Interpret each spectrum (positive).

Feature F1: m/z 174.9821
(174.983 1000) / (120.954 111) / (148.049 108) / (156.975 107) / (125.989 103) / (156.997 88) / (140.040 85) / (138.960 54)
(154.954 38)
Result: Likely inorganic or metal-containing ion. A better scan would help confirm this. Retention time: 290 s.

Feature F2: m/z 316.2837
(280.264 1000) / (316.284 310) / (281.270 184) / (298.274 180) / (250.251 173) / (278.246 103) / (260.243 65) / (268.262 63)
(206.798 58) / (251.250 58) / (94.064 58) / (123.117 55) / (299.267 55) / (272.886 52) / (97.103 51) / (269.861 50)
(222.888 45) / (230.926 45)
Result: Main product ions: 298.274 C18H36NO2+, 280.264 C18H34NO+, 250.251 C17H32N+. Best ion formula, uncertain: C18H38NO3+. Retention time: 286 s.

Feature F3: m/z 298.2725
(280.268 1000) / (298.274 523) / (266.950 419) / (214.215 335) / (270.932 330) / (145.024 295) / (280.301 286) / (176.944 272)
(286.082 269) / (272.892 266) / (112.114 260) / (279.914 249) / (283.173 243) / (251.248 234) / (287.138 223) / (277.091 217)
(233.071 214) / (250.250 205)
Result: Composition C18H36NO2+; not identified further. A better scan would help confirm this. Much of the strong signal is not assigned to this ion. Retention time: 290 s.

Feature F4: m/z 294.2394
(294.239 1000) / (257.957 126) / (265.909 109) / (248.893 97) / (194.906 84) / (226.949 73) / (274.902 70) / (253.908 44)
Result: Best ion formula, uncertain: C16H33NNaO2+. This ion alone may not settle the call. Retention time: 293 s.

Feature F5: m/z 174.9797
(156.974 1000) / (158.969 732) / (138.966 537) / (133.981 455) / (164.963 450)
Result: Likely inorganic or metal-containing ion. Retention time: 286 s.

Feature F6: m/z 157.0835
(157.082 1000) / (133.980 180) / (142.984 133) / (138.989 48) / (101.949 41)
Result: Likely inorganic or metal-containing ion. A better scan would help confirm this. Retention time: 295 s.

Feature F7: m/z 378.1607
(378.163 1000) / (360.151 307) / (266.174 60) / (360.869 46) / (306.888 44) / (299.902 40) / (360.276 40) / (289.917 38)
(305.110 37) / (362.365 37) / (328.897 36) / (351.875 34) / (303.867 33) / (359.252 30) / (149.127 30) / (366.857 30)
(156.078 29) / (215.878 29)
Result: Best ion formula, uncertain: C21H26ClFNO2+. A better scan would help confirm this. Retention time: 297 s.

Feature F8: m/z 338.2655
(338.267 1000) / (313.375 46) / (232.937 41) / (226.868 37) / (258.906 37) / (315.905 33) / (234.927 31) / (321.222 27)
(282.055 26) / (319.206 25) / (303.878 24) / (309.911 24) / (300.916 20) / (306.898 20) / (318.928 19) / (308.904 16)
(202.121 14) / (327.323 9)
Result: Best ion formula, uncertain: C18H37NNaO3+. This ion alone may not settle the call. Retention time: 290 s.

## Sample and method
Organism: Homo sapiens
Mass spectrometer: maXis
Extract: ethanol-water 1:1
Method: C18 reverse phase, ESI positive, maXis
Material: facial skin swab
Clinical group: healthy
Data set: Shiseido skin samples
Tags: skin, beauty products
